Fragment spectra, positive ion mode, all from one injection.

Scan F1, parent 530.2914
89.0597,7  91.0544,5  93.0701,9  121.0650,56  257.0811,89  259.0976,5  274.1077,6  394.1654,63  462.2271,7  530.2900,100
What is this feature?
Small ions: 93.0701 C7H9+, 91.0544 C7H7+, 89.0597 C4H9O2+. Ranked ion formulas (unconfirmed): C33H40NO5+ (score 0.44, explains 97%). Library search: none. RT = 13.5 min

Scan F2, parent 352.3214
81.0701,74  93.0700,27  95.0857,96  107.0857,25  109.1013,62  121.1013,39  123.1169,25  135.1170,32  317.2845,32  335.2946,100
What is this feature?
Mass differences fit NH3 to 335.2946, H2O + NH3 to 317.2845. Tentatively the lipid FA 22:3 (C22H38O2, [M+NH4]+). RT = 13.6 min

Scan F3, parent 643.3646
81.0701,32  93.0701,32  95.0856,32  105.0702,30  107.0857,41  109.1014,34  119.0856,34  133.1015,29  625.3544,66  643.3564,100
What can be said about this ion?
Mass differences fit H2O to 625.3544. Small ions: 133.1015 C10H13+, 119.0856 C9H11+, 109.1014 C8H13+, 107.0857 C8H11+, 105.0702 C8H9+, 95.0856 C7H11+, 93.0701 C7H9+, 81.0701 C6H9+. Ranked ion formulas (unconfirmed): C40H51O7+ (score 0.73, explains 97%). The first would be C40H50O7 as [M+H]+. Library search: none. RT = 13.6 min

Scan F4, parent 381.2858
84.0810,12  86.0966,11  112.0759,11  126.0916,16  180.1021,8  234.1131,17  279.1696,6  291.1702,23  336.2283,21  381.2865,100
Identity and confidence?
Mass differences fit C2H7N to 336.2283. Best ion formula, uncertain: C20H37N4O3+. A better scan would help confirm this. RT = 13.7 min.
Possible structures for C20H36N4O3 [M+H]+ (probability): CCCCN1C(=O)C(CC(=O)NCCCN(C)C)CC(C(=O)N(C)C)=C1C: 25%; none of these: 75%

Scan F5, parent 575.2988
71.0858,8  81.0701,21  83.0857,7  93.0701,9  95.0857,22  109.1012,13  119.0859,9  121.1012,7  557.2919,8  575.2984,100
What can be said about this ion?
Small ions: 121.1012 C9H13+, 119.0859 C9H11+, 109.1012 C8H13+, 95.0857 C7H11+, 93.0701 C7H9+, 83.0857 C6H11+, 81.0701 C6H9+, 71.0858 C5H11+. Ranked ion formulas (unconfirmed): C35H43O7+ (score 0.58, explains 95%); C33H44NaO7+ (score 0.37, explains 95%). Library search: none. RT = 13.7 min

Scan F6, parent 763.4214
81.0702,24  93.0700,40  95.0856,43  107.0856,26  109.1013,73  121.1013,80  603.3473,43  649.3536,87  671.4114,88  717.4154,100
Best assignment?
Mass differences fit CH2O2 to 717.4154. Small ions: 121.1013 C9H13+, 109.1013 C8H13+, 107.0856 C8H11+, 95.0856 C7H11+, 93.0700 C7H9+, 81.0702 C6H9+. No formula scored well. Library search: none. RT = 13.8 min

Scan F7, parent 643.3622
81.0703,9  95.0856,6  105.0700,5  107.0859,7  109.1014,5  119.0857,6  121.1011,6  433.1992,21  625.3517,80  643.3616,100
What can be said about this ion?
Mass differences fit H2O to 625.3517. Small ions: 121.1011 C9H13+, 119.0857 C9H11+, 109.1014 C8H13+, 107.0859 C8H11+, 105.0700 C8H9+, 95.0856 C7H11+, 81.0703 C6H9+. Ranked ion formulas (unconfirmed): C39H46F3N4O+ (score 0.63, explains 100%); C35H51N2O9+ (score 0.18, explains 94%); C38H52NaO7+ (score 0.13, explains 97%). The first would be C39H45F3N4O as [M+H]+. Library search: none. RT = 13.8 min

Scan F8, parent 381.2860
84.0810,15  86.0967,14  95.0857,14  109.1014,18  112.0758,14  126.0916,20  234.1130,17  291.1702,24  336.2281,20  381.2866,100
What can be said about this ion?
Mass differences fit C2H7N to 336.2281. Best ion formula, uncertain: C20H37N4O3+. A better scan would help confirm this. RT = 13.8 min.
Possible structures for C20H36N4O3 [M+H]+ (probability): CCCCN1C(=O)C(CC(=O)NCCCN(C)C)CC(C(=O)N(C)C)=C1C: 25%; none of these: 75%

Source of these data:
Organism or sample type: Solanum lycopersicum
Acquired on: Q Exactive
Extract: moist swab (50% ethanol)
Method: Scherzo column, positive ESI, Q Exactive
Material: Surface
Title: Tomato Endophyte Positive Mode
Tags: Tomato, Endophyte
